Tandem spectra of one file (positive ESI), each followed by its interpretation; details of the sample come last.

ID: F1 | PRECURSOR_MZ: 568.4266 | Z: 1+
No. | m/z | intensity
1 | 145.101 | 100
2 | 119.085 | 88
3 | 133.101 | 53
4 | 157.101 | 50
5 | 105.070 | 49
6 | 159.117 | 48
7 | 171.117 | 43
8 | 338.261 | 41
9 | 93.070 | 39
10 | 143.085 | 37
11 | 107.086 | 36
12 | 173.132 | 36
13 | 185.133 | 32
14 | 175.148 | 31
Tentative formulas, best first: C38H54N3O+ (score 0.35, explains 100%). Fragments with one fitting formula: 145.101 C11H13+, 133.101 C10H13+, 119.085 C9H11+. RT 356 s.

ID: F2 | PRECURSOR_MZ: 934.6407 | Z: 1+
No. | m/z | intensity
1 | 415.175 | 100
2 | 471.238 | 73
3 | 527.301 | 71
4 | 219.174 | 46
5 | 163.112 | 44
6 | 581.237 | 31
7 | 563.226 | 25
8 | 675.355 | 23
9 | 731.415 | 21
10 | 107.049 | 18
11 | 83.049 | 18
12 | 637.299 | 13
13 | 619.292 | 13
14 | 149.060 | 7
[M+NH4]+ of C56H84O10, probably CC(C)(C)c1cc(CCC(=O)OCC(CO)(COC(=O)CCc2cc(C(C)(C)C)c(O)c(C(C)(C)C)c2)COC(=O)CCc2cc(C(C)(C)C)c(O)c(C(C)(C)C)c2)cc(C(C)(C)C)c1O. Estimated probability 0.74. RT 358 s.
Chance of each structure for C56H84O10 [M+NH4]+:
74% CC(C)(C)c1cc(CCC(=O)OCC(CO)(COC(=O)CCc2cc(C(C)(C)C)c(O)c(C(C)(C)C)c2)COC(=O)CCc2cc(C(C)(C)C)c(O)c(C(C)(C)C)c2)cc(C(C)(C)C)c1O
26% something else

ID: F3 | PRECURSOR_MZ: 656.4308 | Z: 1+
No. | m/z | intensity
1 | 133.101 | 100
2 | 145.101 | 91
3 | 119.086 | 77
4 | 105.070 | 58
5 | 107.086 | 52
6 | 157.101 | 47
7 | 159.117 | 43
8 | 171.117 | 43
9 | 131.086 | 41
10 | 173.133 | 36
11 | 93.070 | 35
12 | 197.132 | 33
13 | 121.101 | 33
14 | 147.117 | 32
Tentative formulas, best first: C42H58NO5+ (score 0.41, explains 100%). Fragments with one fitting formula: 145.101 C11H13+, 133.101 C10H13+, 119.086 C9H11+. RT 358 s.

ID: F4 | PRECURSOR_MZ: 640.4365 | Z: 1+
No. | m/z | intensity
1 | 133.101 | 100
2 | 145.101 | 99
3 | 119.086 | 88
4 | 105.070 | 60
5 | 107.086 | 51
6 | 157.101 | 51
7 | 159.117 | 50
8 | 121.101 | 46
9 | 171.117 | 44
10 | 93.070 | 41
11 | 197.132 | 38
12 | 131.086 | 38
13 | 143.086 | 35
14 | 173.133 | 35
Best ion formula, uncertain: C42H58NO4+. Estimated probability 0.72. RT 358 s.

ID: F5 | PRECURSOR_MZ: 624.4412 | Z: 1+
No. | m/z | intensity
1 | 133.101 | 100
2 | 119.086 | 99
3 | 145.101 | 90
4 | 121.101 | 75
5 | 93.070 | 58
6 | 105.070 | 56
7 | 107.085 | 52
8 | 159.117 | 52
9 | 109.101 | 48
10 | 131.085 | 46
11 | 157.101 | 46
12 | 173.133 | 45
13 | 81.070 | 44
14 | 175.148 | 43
Best ion formula, uncertain: C42H58NO3+. Estimated probability 0.53. RT 359 s.

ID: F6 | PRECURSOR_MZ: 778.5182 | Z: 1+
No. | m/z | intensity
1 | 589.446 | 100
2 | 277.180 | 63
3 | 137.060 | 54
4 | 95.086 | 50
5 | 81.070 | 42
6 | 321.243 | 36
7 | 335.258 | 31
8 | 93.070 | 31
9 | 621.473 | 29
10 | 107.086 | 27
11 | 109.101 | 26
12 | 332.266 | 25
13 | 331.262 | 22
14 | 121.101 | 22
Fragments with one fitting formula: 95.086 C7H11+, 93.070 C7H9+, 81.070 C6H9+. RT 360 s.

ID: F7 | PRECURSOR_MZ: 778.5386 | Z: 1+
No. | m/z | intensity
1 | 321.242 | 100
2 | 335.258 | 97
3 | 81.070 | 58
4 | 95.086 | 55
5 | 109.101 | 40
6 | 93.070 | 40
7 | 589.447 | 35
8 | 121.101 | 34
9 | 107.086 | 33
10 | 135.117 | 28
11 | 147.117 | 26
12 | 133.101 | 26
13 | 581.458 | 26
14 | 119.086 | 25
Best ion formula, uncertain: C42H78NNaO8P+. This ion alone may not settle the call. Estimated probability 0.77. RT 361 s.

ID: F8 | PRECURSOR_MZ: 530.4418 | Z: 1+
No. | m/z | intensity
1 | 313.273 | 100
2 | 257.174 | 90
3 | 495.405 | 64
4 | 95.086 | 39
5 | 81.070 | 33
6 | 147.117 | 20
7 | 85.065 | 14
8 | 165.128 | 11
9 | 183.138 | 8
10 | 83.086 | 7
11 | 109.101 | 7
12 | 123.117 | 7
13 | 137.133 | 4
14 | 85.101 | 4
Best ion formula, uncertain: C30H60NO6+. RT 364 s.

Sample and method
Species: Cucumis melo
Instrument: q-exactive
Run details: time: 45 days plant; material: leaf; treatment: untreated seeds (control)
Dataset: Bacterized plants 2 - control and 3610
